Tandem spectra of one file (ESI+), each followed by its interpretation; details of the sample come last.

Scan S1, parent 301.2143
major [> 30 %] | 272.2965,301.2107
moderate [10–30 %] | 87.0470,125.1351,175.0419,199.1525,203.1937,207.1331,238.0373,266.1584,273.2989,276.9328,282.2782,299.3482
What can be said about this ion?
Ion formula C18H30NaO2+; adduct and structure open. Another ion of the same compound would help confirm this. Observed at 537 s.

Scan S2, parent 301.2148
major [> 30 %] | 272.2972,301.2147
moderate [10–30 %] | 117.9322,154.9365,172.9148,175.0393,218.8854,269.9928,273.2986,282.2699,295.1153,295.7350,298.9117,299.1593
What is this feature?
Ion formula C18H30NaO2+; adduct and structure open. Another ion of the same compound would help confirm this. Observed at 539 s.

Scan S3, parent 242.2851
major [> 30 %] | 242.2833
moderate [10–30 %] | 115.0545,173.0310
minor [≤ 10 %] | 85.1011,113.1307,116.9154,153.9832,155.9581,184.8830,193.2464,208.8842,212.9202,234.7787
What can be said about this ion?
Ion formula C16H36N+; adduct and structure open. Observed at 543 s.

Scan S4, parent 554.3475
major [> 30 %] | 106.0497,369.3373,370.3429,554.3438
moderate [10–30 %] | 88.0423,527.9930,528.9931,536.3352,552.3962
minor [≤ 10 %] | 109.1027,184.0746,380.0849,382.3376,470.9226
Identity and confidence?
Neutral losses: H2O to 536.3352. Main product ions: 536.3352 C26H51NO8P+, 369.3373 C23H45O3+, 184.0746 C5H15NO4P+, 106.0497 C3H8NO3+. A weak lead: LPS 20:0, C26H52NO9P, [M+H]+. Confidence 0.51. Observed at 544 s.

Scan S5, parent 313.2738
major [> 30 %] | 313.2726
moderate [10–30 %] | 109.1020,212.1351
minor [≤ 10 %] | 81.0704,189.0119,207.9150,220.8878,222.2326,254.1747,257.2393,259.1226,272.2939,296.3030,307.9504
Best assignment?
Fragments: 109.1020 C8H13+, 81.0704 C6H9+. Tentative composition C19H37O3+. Observed at 547 s.

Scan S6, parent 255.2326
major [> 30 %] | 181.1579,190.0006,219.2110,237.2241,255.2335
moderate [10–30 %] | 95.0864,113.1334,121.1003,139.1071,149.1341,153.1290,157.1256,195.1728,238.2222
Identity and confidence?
Neutral losses: 2 H2O to 219.2110. By mass alone: 113.1334 C8H17+, 95.0864 C7H11+. Observed at 548 s.

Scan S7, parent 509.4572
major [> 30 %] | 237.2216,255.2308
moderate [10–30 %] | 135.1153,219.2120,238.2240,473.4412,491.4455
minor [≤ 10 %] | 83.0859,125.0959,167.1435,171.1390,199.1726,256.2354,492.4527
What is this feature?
Neutral losses: H2O to 491.4455. Ion formula C32H61O4+; adduct and structure open. Observed at 551 s.

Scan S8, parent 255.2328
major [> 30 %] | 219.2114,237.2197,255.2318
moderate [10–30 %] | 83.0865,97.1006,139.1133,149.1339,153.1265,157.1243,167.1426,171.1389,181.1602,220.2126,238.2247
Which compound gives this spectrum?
Neutral losses: 2 H2O to 219.2114. Ion C16H31O2+, likely [M+H]+ of C16H30O2; structure open. Observed at 551 s.

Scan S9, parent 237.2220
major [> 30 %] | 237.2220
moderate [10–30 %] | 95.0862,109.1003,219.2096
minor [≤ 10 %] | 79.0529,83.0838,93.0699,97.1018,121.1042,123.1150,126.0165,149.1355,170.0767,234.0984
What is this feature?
Ion formula C16H29O+; adduct and structure open. Observed at 552 s.

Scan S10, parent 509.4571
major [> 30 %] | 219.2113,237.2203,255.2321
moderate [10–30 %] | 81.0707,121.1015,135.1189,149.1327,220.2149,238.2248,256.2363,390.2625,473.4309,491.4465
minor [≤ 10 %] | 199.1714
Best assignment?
Neutral losses: H2O to 491.4465. Tentative composition C32H61O4+. Another ion of the same compound would help confirm this. Observed at 552 s.

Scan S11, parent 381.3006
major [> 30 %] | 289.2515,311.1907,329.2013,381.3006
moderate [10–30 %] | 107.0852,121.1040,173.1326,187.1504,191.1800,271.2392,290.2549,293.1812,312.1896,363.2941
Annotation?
Tentative composition C23H41O4+. This scan alone may not settle the call. Much of the strong signal is not assigned to this ion. Observed at 552 s.

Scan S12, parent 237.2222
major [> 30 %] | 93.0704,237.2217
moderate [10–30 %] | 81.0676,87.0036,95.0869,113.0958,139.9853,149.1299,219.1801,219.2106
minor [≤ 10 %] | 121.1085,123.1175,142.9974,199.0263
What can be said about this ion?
Neutral losses: H2O to 219.2106. Ion C16H29O+, likely [M+H]+ of C16H28O; structure open. Observed at 553 s.

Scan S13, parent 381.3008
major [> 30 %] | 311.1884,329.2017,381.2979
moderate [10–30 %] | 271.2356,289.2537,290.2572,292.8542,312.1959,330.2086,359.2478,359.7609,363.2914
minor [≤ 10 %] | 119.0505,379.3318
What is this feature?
Neutral losses: H2O to 363.2914. Tentative composition C23H41O4+. This scan alone may not settle the call. Much of the strong signal is not assigned to this ion. Observed at 553 s.

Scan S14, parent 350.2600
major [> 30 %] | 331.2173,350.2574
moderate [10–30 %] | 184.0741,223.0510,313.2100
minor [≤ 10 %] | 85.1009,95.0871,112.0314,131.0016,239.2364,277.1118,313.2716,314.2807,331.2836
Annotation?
By mass alone: 85.1009 C6H13+. Candidate ion formulas, none certain: C23H32N3+ 0.11. Observed at 555 s.

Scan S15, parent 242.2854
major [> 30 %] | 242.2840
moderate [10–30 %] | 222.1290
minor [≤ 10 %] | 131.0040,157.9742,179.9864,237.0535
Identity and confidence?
Tentative composition C16H36N+. Observed at 555 s.

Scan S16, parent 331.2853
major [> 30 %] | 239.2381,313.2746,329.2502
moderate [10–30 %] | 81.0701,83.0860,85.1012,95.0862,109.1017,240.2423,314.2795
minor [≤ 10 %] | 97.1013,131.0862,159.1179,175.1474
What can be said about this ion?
Neutral losses: H2O to 313.2746. Fragment formulas: 313.2746 C19H37O3+, 239.2381 C16H31O+. A weak lead: MG 16:0, C19H38O4, [M+H]+. Confidence 0.65. Observed at 557 s.

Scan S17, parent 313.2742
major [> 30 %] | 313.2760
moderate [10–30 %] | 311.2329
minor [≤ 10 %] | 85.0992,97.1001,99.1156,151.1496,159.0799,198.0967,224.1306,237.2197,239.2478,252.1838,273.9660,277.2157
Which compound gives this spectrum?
Ion formula C19H37O3+; adduct and structure open. This scan alone may not settle the call. Observed at 558 s.

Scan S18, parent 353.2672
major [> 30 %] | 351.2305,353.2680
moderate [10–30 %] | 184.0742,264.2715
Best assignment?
Ion formula C19H38NaO4+; adduct and structure open. Another ion of the same compound would help confirm this. Observed at 559 s.

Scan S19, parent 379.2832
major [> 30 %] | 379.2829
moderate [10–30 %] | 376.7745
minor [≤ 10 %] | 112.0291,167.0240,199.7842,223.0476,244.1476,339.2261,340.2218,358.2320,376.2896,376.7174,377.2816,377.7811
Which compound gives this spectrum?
Tentative composition C21H40NaO4+. Observed at 562 s.

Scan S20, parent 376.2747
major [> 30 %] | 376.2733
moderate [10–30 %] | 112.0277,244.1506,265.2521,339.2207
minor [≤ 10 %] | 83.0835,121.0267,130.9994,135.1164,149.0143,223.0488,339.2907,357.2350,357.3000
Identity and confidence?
By mass alone: 135.1164 C10H15+. Observed at 563 s.

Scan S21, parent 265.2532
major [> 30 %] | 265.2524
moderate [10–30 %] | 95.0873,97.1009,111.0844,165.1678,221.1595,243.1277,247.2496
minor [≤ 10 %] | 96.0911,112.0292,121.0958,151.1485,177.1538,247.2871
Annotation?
Ion C18H33O+, likely [M+H]+ of C18H32O; structure open. Observed at 564 s.

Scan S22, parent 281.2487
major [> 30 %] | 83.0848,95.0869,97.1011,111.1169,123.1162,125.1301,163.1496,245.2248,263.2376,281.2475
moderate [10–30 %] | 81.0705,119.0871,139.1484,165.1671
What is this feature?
Neutral losses: H2O to 263.2376. Ion formula C18H33O2+; adduct and structure open. This scan alone may not settle the call. Observed at 567 s.

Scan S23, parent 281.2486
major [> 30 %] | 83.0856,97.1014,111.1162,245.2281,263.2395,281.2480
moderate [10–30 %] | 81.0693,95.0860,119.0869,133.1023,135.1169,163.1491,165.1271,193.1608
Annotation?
Neutral losses: 2 H2O to 245.2281. Ion C18H33O2+, likely [M+H]+ of C18H32O2; structure open. Observed at 568 s.

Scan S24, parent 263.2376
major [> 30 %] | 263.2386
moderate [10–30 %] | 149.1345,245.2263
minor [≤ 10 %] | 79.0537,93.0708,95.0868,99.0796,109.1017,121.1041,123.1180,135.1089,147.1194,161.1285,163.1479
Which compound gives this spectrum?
Neutral losses: H2O to 245.2263. Fragment formulas: 245.2263 C18H29+, 163.1479 C12H19+, 109.1017 C8H13+. Ion formula C18H31O+; adduct and structure open. Possibly formed in the source. Observed at 569 s.

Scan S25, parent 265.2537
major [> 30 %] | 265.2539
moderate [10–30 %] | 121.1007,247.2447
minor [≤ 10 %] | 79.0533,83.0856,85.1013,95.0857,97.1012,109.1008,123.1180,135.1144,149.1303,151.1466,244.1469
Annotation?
Ion formula C18H33O+; adduct and structure open. Observed at 573 s.

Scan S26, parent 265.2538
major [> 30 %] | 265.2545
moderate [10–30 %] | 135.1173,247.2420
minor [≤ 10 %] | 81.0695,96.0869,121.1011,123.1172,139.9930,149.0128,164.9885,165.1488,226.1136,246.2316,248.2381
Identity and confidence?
Neutral losses: H2O to 247.2420. Ion formula C18H33O+; adduct and structure open. Observed at 573 s.

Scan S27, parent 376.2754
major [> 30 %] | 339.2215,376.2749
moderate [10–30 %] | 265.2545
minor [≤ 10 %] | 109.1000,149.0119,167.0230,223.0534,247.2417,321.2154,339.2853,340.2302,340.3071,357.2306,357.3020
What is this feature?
No annotation. Observed at 574 s.

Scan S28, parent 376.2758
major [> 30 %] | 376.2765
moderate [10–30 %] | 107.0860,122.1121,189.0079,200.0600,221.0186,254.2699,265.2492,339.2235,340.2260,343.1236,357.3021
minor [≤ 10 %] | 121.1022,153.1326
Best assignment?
By mass alone: 107.0860 C8H11+. Observed at 575 s.

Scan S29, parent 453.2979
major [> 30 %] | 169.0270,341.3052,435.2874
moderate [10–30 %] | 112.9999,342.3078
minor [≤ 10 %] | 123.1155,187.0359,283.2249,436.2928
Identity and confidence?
Neutral losses: H2O to 435.2874. Fragment formulas: 435.2874 C22H44O6P+, 341.3052 C21H41O3+, 169.0270 C4H10O5P+. [M+H]+ of C22H45O7P; a weak lead is CCCCCCCCCCCCCCCCCC(=O)OCC(O)COP(=O)(O)OC or something close to it. Class: Glycerophospholipids. Confidence 0.52. Observed at 576 s.
Chance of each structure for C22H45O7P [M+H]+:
  CCCCCCCCCCCCCCCCCC(=O)OCC(O)COP(=O)(O)OC: 0.37
  CCCCCCCCCCCCCCCCCC(=O)OC(CO)COP(=O)(O)OC (in silico): 0.03
  not listed: 0.60

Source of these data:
Organism: Mus musculus
Mass spectrometer: Bruker impact HD (Q-TOF)
Sample metadata: time: embryonic day 17.5; material: maternal small intestine
Data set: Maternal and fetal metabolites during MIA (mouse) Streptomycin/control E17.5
